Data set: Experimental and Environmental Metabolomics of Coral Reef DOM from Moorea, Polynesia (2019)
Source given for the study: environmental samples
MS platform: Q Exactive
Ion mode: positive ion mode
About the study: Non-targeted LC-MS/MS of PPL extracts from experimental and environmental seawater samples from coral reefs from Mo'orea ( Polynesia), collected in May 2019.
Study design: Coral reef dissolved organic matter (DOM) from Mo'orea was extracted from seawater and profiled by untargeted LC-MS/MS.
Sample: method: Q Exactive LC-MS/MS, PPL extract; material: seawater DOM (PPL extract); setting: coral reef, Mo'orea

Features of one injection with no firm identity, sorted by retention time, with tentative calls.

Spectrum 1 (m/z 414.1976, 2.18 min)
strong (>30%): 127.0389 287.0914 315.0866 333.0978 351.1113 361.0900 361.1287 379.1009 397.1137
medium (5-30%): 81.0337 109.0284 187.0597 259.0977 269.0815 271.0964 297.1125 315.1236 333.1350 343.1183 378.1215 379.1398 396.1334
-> Fragments with one fitting formula: 127.0389 C6H7O3+, 109.0284 C6H5O2+, 81.0337 C5H5O+. No formula scored well. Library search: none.

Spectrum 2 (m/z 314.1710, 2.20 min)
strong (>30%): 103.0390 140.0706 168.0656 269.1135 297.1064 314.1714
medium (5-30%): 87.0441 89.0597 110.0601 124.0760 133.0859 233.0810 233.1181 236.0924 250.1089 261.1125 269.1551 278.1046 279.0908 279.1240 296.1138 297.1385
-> C14H24N3O5+; most likely C14H20N2O5 as [M+NH4]+. No structure assigned.
Assigned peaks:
- m/z 87.0441 C4H7O2+
- m/z 89.0597 C4H9O2+
- m/z 103.0390 C4H7O3+
- m/z 110.0601 C6H8NO+
- m/z 124.0760 C7H10NO+
- m/z 133.0859 C6H13O3+
- m/z 140.0706 C7H10NO2+
- m/z 168.0656 C8H10NO3+
- m/z 236.0924 C12H14NO4+ loss of C2H10N2O
- m/z 269.1135 C12H17N2O5+ loss of C2H7N
- m/z 314.1714 C14H24N3O5+ (precursor)

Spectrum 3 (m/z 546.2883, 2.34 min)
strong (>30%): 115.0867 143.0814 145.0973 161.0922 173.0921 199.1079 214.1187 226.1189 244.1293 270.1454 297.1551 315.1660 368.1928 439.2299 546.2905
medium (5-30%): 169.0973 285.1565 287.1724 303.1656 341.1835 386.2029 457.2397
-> Fragments with one fitting formula: 173.0921 C7H13N2O3+, 169.0973 C8H13N2O2+, 161.0922 C6H13N2O3+, 145.0973 C6H13N2O2+, 143.0814 C6H11N2O2+, 115.0867 C5H11N2O+. No formula scored well. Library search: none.

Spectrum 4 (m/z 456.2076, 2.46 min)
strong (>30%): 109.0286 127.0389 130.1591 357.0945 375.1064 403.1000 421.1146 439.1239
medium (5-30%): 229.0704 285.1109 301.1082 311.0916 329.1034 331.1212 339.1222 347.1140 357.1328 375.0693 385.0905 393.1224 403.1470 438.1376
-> Fragments with one fitting formula: 130.1591 C8H20N+, 127.0389 C6H7O3+, 109.0286 C6H5O2+. No formula scored well. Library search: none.

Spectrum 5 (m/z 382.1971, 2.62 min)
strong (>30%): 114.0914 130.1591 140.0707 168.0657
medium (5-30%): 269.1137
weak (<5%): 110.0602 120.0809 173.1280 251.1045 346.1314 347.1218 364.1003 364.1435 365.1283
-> Tentative composition C18H28N3O6+.
Assigned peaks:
- m/z 110.0602 C6H8NO+
- m/z 114.0914 C6H12NO+
- m/z 130.1591 C8H20N+
- m/z 140.0707 C7H10NO2+
- m/z 168.0657 C8H10NO3+
- m/z 269.1137 C12H17N2O5+

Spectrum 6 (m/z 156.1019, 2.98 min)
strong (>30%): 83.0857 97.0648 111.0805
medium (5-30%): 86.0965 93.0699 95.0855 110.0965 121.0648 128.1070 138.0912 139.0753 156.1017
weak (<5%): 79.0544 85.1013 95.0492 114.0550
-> [M+H]+ of C8H13NO2; best candidate, uncertain: Bemegride, CCC1(C)CC(=O)NC(=O)C1.
Assigned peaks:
- m/z 83.0857 C6H11+ loss of C2H3NO2
- m/z 86.0965 C5H12N+ loss of C3H2O2
- m/z 93.0699 C7H9+ loss of CH5NO2
- m/z 95.0855 C7H11+ loss of CH3NO2
- m/z 97.0648 C6H9O+ loss of C2H5NO
- m/z 110.0965 C7H12N+ loss of CH2O2
- m/z 111.0805 C7H11O+ loss of CH3NO
- m/z 121.0648 C8H9O+ loss of H2O + NH3
- m/z 128.1070 C7H14NO+ loss of CO
- m/z 138.0912 C8H12NO+ loss of H2O
- m/z 139.0753 C8H11O2+ loss of NH3
- m/z 156.1017 C8H14NO2+ (precursor)
Structure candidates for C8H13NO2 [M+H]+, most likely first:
- Bemegride, CCC1(C)CC(=O)NC(=O)C1: 0.61
- 4-propan-2-ylpiperidine-2,6-dione, CC(C)C1CC(=O)NC(=O)C1: 0.07
- 3-ethyl-4-methylpiperidine-2,6-dione, CCC1C(=O)NC(=O)CC1C: 0.04
- 4,4-dimethylazepane-2,7-dione, CC1(C)CCC(=O)NC(=O)C1: 0.03
- not listed: 0.25

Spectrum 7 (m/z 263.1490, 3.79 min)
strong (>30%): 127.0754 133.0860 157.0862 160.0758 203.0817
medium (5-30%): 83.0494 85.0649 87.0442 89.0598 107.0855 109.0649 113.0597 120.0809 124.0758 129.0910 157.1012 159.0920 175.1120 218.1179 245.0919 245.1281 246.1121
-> Fragments with one fitting formula: 159.0920 C10H11N2+, 157.0862 C8H13O3+, 133.0860 C6H13O3+, 129.0910 C7H13O2+, 127.0754 C7H11O2+, 124.0758 C7H10NO+, 120.0809 C8H10N+, 113.0597 C6H9O2+, 89.0598 C4H9O2+, 87.0442 C4H7O2+, 85.0649 C5H9O+, 83.0494 C5H7O+. No formula scored well. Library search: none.

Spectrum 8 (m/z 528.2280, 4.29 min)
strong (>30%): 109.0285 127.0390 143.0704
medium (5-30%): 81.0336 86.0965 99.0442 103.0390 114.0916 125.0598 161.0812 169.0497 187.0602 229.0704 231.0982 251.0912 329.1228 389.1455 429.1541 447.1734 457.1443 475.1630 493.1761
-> Fragments with one fitting formula: 169.0497 C8H9O4+, 161.0812 C7H13O4+, 143.0704 C7H11O3+, 127.0390 C6H7O3+, 125.0598 C7H9O2+, 114.0916 C6H12NO+, 109.0285 C6H5O2+, 103.0390 C4H7O3+, 99.0442 C5H7O2+, 86.0965 C5H12N+, 81.0336 C5H5O+. No formula scored well. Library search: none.
